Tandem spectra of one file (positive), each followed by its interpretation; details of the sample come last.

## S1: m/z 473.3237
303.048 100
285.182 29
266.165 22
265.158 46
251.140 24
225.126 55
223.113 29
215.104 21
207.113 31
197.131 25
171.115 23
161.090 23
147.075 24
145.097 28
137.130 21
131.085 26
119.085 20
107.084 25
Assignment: Tentative composition C29H45O5+. A better scan would help confirm this. Some main peaks are unassigned, so the spectrum may be mixed. Retention time: 4.1 min.

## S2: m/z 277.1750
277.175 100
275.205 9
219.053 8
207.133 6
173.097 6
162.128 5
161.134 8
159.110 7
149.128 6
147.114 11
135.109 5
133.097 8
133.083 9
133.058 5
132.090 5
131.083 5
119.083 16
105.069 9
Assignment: Low-mass fragments fit 162.128 C11H16N+, 149.128 C6H17N2O2+, 133.097 C5H13N2O2+. No formula scored well. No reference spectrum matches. Retention time: 4.2 min.

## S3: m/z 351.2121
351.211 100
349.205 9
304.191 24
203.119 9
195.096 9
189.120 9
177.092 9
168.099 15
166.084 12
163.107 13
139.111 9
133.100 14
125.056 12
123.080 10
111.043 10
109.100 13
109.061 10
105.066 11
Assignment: Low-mass fragments fit 163.107 C6H15N2O3+. No formula scored well. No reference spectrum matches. Retention time: 4.2 min.

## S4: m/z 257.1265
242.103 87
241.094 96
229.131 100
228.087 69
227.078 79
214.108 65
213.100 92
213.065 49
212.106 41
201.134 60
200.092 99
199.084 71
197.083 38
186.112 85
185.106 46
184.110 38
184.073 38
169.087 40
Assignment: Mass differences fit CO to 229.131. No formula scored well. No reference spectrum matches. Retention time: 4.2 min.

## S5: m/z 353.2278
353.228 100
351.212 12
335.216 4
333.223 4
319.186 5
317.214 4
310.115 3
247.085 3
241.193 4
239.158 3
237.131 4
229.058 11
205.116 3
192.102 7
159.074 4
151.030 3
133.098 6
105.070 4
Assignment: Tentative composition C18H34NaO5+. A better scan would help confirm this. Retention time: 4.4 min.

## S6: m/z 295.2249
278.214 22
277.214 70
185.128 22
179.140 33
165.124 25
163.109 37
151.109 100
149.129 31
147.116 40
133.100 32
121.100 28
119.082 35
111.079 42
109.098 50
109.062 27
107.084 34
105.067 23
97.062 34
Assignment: Composition C18H31O3+; not identified further. A better scan would help confirm this. Some main peaks are unassigned, so the spectrum may be mixed. Retention time: 4.4 min.

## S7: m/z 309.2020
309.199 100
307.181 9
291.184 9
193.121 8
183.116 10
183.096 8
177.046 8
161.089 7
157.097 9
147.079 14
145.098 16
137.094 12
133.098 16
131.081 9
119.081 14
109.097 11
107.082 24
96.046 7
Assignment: Low-mass fragments fit 131.081 C5H11N2O2+, 119.081 C4H11N2O2+. No formula scored well. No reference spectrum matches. Retention time: 4.4 min.

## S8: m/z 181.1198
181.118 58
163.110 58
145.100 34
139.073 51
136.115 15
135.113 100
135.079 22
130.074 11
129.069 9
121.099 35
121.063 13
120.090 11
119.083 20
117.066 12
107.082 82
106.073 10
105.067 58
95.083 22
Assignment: Mass differences fit H2O to 163.110, C3H6 to 139.073, CH2O2 to 135.113, C2H4O2 to 121.099. No formula scored well. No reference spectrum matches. Retention time: 4.4 min.

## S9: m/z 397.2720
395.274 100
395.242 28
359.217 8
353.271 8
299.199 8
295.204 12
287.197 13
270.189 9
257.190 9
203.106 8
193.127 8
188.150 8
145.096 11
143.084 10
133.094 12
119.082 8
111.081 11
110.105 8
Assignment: Low-mass fragments fit 145.096 C6H13N2O2+. No formula scored well. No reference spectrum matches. Retention time: 4.5 min.

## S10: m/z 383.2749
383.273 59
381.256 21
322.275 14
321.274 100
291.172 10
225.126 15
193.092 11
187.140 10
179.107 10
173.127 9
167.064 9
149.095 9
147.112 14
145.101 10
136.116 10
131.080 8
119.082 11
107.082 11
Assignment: Low-mass fragments fit 145.101 C11H13+. No formula scored well. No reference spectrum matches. Retention time: 4.5 min.

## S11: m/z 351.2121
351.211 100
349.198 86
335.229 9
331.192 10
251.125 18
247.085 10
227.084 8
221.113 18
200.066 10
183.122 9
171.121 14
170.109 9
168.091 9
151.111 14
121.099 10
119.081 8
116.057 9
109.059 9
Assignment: Low-mass fragments fit 119.081 C4H11N2O2+. No formula scored well. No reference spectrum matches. Retention time: 4.6 min.

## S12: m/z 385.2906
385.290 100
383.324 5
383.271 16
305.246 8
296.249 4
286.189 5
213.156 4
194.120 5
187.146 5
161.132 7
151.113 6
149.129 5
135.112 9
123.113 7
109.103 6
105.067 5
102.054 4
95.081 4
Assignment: Low-mass fragments fit 161.132 C12H17+, 135.112 C5H15N2O2+. No formula scored well. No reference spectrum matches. Retention time: 4.6 min.

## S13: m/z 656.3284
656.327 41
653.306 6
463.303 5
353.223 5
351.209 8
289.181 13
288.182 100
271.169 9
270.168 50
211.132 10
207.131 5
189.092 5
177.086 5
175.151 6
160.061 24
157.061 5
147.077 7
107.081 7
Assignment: Low-mass fragments fit 157.061 C6H9N2O3+, 107.081 C3H11N2O2+. No formula scored well. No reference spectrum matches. Retention time: 4.6 min.

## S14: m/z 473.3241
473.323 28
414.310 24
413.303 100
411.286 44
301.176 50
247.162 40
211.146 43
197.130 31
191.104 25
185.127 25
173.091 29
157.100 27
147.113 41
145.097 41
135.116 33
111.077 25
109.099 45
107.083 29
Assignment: Composition C29H45O5+; not identified further. A better scan would help confirm this. Some main peaks are unassigned, so the spectrum may be mixed. Retention time: 4.7 min.

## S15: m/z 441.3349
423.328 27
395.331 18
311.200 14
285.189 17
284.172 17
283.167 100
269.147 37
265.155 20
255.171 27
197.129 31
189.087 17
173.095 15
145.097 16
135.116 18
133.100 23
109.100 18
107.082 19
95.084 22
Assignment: Composition C29H45O3+; not identified further. A better scan would help confirm this. Some main peaks are unassigned, so the spectrum may be mixed. Retention time: 4.7 min.

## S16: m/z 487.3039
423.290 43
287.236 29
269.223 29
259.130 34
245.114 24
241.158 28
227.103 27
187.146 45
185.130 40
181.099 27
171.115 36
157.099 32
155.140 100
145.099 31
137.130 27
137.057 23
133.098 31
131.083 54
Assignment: Tentative composition C29H43O6+. A better scan would help confirm this. Some main peaks are unassigned, so the spectrum may be mixed. Retention time: 4.7 min.

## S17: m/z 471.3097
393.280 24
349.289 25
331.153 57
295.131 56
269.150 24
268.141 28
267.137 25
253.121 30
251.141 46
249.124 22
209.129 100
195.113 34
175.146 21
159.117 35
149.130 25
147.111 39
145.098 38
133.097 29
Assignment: Composition C29H43O5+; not identified further. A better scan would help confirm this. Some main peaks are unassigned, so the spectrum may be mixed. Retention time: 5.1 min.

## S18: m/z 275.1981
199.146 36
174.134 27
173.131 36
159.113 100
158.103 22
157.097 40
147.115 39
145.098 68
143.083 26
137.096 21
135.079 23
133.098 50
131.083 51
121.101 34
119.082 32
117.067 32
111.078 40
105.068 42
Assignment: Low-mass fragments fit 159.113 C7H15N2O2+, 121.101 C9H13+, 119.082 C4H11N2O2+. No formula scored well. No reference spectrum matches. Retention time: 5.1 min.

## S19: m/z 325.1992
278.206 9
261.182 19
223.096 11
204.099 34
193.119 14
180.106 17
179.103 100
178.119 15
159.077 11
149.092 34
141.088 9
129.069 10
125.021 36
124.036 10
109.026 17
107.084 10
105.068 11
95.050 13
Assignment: Tentative composition C18H29O5+. A better scan would help confirm this. Some main peaks are unassigned, so the spectrum may be mixed. Retention time: 5.2 min.

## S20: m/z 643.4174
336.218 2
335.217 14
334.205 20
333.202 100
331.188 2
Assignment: Tentative composition C36H60NaO8+. A better scan would help confirm this. (p = 0.73). Retention time: 5.2 min.
Fragment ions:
  333.202 = C18H30NaO4+
  335.217 = C18H32NaO4+

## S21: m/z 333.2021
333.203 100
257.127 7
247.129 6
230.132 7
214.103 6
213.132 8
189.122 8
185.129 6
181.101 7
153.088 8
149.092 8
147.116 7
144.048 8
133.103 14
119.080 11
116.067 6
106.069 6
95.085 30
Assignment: Tentative composition C18H30NaO4+. A better scan would help confirm this. Retention time: 5.3 min.

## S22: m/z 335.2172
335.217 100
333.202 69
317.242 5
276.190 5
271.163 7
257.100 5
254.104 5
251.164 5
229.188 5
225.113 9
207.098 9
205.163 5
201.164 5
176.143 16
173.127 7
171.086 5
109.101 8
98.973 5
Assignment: Tentative composition C18H32NaO4+. A better scan would help confirm this. Retention time: 5.3 min.

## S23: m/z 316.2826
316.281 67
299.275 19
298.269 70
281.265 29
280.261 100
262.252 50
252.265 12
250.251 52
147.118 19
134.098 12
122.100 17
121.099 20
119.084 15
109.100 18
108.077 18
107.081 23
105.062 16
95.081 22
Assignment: Mass differences fit 2 H2O to 280.261, 3 H2O to 262.252. Low-mass fragments fit 109.100 C8H13+, 107.081 C3H11N2O2+. No formula scored well. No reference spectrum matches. Retention time: 5.3 min.

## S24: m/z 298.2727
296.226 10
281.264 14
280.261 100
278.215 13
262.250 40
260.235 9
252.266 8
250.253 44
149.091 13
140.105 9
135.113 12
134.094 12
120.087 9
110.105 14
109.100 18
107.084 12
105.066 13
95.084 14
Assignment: Composition C18H36NO2+; not identified further. Retention time: 5.4 min.

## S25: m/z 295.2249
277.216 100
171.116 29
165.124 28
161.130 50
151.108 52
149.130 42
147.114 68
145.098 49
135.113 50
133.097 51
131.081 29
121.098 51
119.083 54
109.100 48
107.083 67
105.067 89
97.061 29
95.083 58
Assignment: Tentative composition C18H31O3+. A better scan would help confirm this. Some main peaks are unassigned, so the spectrum may be mixed. Retention time: 5.4 min.

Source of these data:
Source: Atta texana
Acquired on: maXis
This injection: method: C18 reversed phase LC, maXis Q-TOF, ESI positive; material: fungus garden; extract: dichloromethane-methanol (2:1); setting: fungus garden layer A
Project: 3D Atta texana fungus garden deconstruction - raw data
